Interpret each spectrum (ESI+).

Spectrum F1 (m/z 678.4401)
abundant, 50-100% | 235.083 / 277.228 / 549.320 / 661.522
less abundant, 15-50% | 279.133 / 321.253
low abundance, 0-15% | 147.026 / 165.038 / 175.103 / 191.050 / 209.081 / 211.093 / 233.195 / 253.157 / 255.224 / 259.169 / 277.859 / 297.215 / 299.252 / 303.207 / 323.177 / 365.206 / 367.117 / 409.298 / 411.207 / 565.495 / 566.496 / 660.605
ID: Composition C34H64NO12+; not identified further. This scan alone may not settle the call. Much of the strong signal is not assigned to this ion. It comes off at 15.8 min.

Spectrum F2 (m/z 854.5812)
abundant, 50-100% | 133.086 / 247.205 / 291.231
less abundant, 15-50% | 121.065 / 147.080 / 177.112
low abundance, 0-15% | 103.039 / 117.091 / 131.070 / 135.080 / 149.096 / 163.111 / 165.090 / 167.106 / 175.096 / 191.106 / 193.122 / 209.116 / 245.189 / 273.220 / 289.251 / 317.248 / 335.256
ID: Tentatively CCCCCCCCCc1ccc(OCCOCCOCCOCCOCCOCCOCCOCCOCCOCCOCCOCCOCCOCCO)cc1 or a related isomer (C43H80O15, [M+NH4]+). Class: Phenol ethers. (p = 0.52). It comes off at 15.8 min.
Structure candidates for C43H80O15 [M+NH4]+, most likely first: CCCCCCCCCc1ccc(OCCOCCOCCOCCOCCOCCOCCOCCOCCOCCOCCOCCOCCOCCO)cc1 (23%); CCC(C)CCC(CC)c1ccc(OCCOCCOCCOCCOCCOCCOCCOCCOCCOCCOCCOCCOCCOCCO)cc1 (4%); CCCCCCC(C)(C)c1ccc(OCCOCCOCCOCCOCCOCCOCCOCCOCCOCCOCCOCCOCCOCCO)cc1 (3%); not listed (70%)
Peaks: 103.039 C4H7O3+; 117.091 C6H13O2+; 121.065 C8H9O+; 131.070 C6H11O3+; 133.086 C6H13O3+; 147.080 C10H11O+; 149.096 C10H13O+; 163.111 C11H15O+; 165.090 C10H13O2+; 175.096 C8H15O4+; 177.112 C8H17O4+; 191.106 C12H15O2+; 193.122 C12H17O2+; 209.116 C12H17O3+; 247.205 C17H27O+; 273.220 C19H29O+; 291.231 C19H31O2+

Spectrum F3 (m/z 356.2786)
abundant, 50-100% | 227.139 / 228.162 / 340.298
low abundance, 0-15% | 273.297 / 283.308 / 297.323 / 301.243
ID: Ion formula probably C20H38NO4+. This scan alone may not settle the call. Much of the strong signal is not assigned to this ion. It comes off at 15.8 min.

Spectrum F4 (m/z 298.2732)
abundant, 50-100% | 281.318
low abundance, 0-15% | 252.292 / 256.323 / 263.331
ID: Composition C18H36NO2+; not identified further. Much of the strong signal is not assigned to this ion. It comes off at 15.9 min.

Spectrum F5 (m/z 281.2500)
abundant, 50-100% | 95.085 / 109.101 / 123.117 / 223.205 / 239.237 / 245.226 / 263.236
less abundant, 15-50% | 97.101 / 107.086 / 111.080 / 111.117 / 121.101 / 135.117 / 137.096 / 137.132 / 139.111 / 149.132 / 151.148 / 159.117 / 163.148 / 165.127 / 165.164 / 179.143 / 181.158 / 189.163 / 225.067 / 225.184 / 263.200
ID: Formula: undetermined. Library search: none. It comes off at 15.9 min.

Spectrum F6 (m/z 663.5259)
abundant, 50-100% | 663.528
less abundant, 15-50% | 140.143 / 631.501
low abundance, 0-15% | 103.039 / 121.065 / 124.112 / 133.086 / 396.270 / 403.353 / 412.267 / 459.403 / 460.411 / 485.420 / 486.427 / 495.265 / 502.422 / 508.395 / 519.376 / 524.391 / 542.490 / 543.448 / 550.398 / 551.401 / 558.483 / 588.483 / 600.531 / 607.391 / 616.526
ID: Losses from the precursor: CH4O to 631.501. Fragments with one fitting formula: 140.143 C9H18N+, 103.039 C4H7O3+. Formula: undetermined. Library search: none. It comes off at 16.0 min.

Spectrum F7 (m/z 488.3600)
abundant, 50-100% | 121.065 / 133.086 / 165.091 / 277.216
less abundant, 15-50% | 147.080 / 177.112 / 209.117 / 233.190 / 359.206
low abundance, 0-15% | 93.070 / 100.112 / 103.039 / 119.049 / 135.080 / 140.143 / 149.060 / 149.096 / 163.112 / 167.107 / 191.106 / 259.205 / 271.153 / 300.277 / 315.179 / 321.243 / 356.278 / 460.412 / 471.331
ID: Likely CC(C)(C)CC(C)(C)c1ccc(OCCOCCOCCOCCOCCOCCO)cc1 (C26H46O7, [M+NH4]+). Class: Benzene and substituted derivatives. (p = 0.72). It comes off at 16.0 min.
Structure candidates for C26H46O7 [M+NH4]+, most likely first: CC(C)(C)CC(C)(C)c1ccc(OCCOCCOCCOCCOCCOCCO)cc1 (72%); not listed (28%)
Peaks: 103.039 C4H7O3+; 121.065 C8H9O+; 147.080 C10H11O+; 149.096 C10H13O+; 165.091 C10H13O2+; 209.117 C12H17O3+; 233.190 C16H25O+; 271.153 C14H23O5+; 315.179 C16H27O6+; 359.206 C18H31O7+; 471.331 C26H47O7+ (NH3 lost)

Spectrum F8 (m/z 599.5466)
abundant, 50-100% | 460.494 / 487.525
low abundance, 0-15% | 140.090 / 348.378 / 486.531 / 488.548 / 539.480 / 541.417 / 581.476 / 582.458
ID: Reads as inorganic or metal-containing ion. (p = 0.80). It comes off at 16.1 min.

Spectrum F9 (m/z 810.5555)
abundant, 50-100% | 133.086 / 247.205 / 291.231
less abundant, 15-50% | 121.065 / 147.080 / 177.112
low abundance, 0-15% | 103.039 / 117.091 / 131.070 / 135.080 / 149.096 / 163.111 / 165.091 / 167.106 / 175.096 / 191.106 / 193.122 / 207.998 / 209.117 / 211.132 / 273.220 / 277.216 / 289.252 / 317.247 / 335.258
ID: Tentatively CCCCCCCCCc1ccc(OCCOCCOCCOCCOCCOCCOCCOCCOCCOCCOCCOCCOCCO)cc1 or a related isomer (C41H76O14, [M+NH4]+). Class: Phenol ethers. (p = 0.53). It comes off at 16.1 min.
Structure candidates for C41H76O14 [M+NH4]+, most likely first: CCCCCCCCCc1ccc(OCCOCCOCCOCCOCCOCCOCCOCCOCCOCCOCCOCCOCCO)cc1 (38%); CCC(C)CCC(CC)c1ccc(OCCOCCOCCOCCOCCOCCOCCOCCOCCOCCOCCOCCOCCO)cc1 (6%); CCCCCCC(C)(C)c1ccc(OCCOCCOCCOCCOCCOCCOCCOCCOCCOCCOCCOCCOCCO)cc1 (5%); CCCCCC(C)(CC)c1ccc(OCCOCCOCCOCCOCCOCCOCCOCCOCCOCCOCCOCCOCCO)cc1 (4%); not listed (47%)
Peaks: 103.039 C4H7O3+; 121.065 C8H9O+; 131.070 C6H11O3+; 133.086 C6H13O3+; 147.080 C10H11O+; 149.096 C10H13O+; 163.111 C11H15O+; 165.091 C10H13O2+; 175.096 C8H15O4+; 177.112 C8H17O4+; 193.122 C12H17O2+; 209.117 C12H17O3+; 247.205 C17H27O+; 273.220 C19H29O+; 291.231 C19H31O2+

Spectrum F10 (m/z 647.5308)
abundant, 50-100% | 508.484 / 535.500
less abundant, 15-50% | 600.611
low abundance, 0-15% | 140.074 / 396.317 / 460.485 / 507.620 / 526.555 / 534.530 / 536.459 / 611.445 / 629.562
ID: Reads as inorganic or metal-containing ion. This scan alone may not settle the call. (p = 0.78). It comes off at 16.1 min.

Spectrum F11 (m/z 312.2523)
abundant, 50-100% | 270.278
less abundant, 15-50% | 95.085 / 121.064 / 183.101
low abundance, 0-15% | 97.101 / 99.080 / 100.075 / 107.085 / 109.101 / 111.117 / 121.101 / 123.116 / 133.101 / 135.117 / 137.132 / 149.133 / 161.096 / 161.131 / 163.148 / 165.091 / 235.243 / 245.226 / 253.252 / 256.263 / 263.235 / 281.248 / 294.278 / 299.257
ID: Ion formula probably C18H34NO3+. This scan alone may not settle the call. It comes off at 16.1 min.

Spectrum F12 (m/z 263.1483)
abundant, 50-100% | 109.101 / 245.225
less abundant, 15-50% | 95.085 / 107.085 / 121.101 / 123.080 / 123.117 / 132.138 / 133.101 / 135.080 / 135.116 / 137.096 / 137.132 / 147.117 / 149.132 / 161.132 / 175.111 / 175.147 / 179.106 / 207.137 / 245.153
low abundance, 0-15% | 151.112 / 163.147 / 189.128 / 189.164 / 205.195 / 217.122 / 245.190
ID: Fragments with one fitting formula: 132.138 C7H18NO+, 123.117 C9H15+, 109.101 C8H13+, 95.085 C7H11+. Formula: undetermined. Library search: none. It comes off at 16.2 min.

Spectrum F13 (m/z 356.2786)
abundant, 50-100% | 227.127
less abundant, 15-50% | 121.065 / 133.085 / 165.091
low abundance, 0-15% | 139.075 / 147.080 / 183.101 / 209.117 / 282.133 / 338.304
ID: [M+NH4]+ of C20H34O4; best candidate, uncertain: CC(C)(C)CC(C)(C)c1ccc(OCCOCCOCCO)cc1. Class: Benzene and substituted derivatives. (p = 0.65). It comes off at 16.2 min.
Structure candidates for C20H34O4 [M+NH4]+, most likely first: CC(C)(C)CC(C)(C)c1ccc(OCCOCCOCCO)cc1 (65%); CCCCCC(C)(C)c1ccc(OCCOCCOCCO)cc1 (6%); not listed (29%)
Peaks: 121.065 C8H9O+; 139.075 C8H11O2+; 165.091 C10H13O2+; 227.127 C12H19O4+

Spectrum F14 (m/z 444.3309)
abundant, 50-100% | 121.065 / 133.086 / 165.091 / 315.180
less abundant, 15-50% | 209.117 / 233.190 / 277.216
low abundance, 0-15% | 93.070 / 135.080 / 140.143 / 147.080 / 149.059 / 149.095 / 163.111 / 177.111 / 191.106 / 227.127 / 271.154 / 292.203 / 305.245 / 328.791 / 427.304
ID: Likely CC(C)(C)CC(C)(C)c1ccc(OCCOCCOCCOCCOCCO)cc1 (C24H42O6, [M+NH4]+). Class: Benzene and substituted derivatives. (p = 0.71). It comes off at 16.3 min.
Structure candidates for C24H42O6 [M+NH4]+, most likely first: CC(C)(C)CC(C)(C)c1ccc(OCCOCCOCCOCCOCCO)cc1 (71%); CCCCCC(C)(C)c1ccc(OCCOCCOCCOCCOCCO)cc1 (4%); not listed (25%)
Peaks: 121.065 C8H9O+; 147.080 C10H11O+; 149.095 C10H13O+; 165.091 C10H13O2+; 209.117 C12H17O3+; 227.127 C12H19O4+; 233.190 C16H25O+; 271.154 C14H23O5+; 315.180 C16H27O6+; 427.304 C24H43O6+ (NH3 lost)

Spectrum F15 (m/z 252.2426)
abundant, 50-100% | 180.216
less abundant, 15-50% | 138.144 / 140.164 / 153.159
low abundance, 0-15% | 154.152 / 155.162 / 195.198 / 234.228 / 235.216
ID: Composition C15H30N3+; not identified further. This scan alone may not settle the call. Much of the strong signal is not assigned to this ion. It comes off at 16.3 min.

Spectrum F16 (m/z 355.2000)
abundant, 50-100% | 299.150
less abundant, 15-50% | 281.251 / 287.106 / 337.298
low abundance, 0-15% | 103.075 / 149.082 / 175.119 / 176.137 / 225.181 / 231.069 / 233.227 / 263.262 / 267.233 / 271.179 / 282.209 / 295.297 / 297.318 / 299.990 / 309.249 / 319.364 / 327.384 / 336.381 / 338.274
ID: Ion formula probably C21H27N2O3+. (p = 0.86). It comes off at 16.3 min.
Peaks: 103.075 C5H11O2+; 271.179 C17H23N2O+ (C4H4O2 lost); 299.150 C18H21NO3+•

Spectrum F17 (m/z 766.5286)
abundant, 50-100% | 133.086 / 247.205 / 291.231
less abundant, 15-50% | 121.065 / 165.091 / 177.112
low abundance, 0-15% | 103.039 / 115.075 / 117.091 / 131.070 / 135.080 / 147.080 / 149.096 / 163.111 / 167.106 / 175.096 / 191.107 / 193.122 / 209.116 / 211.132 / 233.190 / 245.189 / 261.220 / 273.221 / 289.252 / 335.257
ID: Tentatively CCCCCCCCCc1ccc(OCCOCCOCCOCCOCCOCCOCCOCCOCCOCCOCCOCCO)cc1 or a related isomer (C39H72O13, [M+NH4]+). Class: Phenol ethers. (p = 0.53). It comes off at 16.3 min.
Structure candidates for C39H72O13 [M+NH4]+, most likely first: CCCCCCCCCc1ccc(OCCOCCOCCOCCOCCOCCOCCOCCOCCOCCOCCOCCO)cc1 (36%); CCC(C)CCC(CC)c1ccc(OCCOCCOCCOCCOCCOCCOCCOCCOCCOCCOCCOCCO)cc1 (4%); CCCCCCC(C)(C)c1ccc(OCCOCCOCCOCCOCCOCCOCCOCCOCCOCCOCCOCCO)cc1 (3%); not listed (57%)
Peaks: 103.039 C4H7O3+; 115.075 C6H11O2+; 121.065 C8H9O+; 131.070 C6H11O3+; 133.086 C6H13O3+; 147.080 C10H11O+; 149.096 C10H13O+; 163.111 C11H15O+; 165.091 C10H13O2+; 175.096 C8H15O4+; 177.112 C8H17O4+; 191.107 C12H15O2+; 193.122 C12H17O2+; 209.116 C12H17O3+; 247.205 C17H27O+; 273.221 C19H29O+; 289.252 C20H33O+; 291.231 C19H31O2+

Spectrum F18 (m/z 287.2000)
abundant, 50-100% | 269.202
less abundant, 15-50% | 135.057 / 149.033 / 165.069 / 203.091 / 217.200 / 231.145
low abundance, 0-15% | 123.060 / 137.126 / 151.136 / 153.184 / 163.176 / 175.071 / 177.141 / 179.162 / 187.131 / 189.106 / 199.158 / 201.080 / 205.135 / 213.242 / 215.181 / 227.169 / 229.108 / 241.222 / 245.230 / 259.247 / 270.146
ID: Ion formula probably C19H27O2+. This scan alone may not settle the call. Much of the strong signal is not assigned to this ion. It comes off at 16.4 min.

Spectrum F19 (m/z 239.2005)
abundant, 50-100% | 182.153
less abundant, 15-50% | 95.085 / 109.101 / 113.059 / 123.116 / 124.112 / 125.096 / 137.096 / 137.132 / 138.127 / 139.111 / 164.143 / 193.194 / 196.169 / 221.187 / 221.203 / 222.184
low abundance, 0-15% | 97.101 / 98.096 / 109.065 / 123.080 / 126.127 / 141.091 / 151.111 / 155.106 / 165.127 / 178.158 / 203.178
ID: Ion C15H27O2+, likely [M+H]+ of C15H26O2; structure open. It comes off at 16.4 min.

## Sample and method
Sample origin: Homo sapiens
Mass spectrometer: LTQ Orbitrap Velos
This injection: treatment: mock infection; material: primary human airway epithelial cells; time: 0 h; method: lipidomics LC-MS/MS positive mode, HSS T3 column, LTQ Orbitrap Velos
Project: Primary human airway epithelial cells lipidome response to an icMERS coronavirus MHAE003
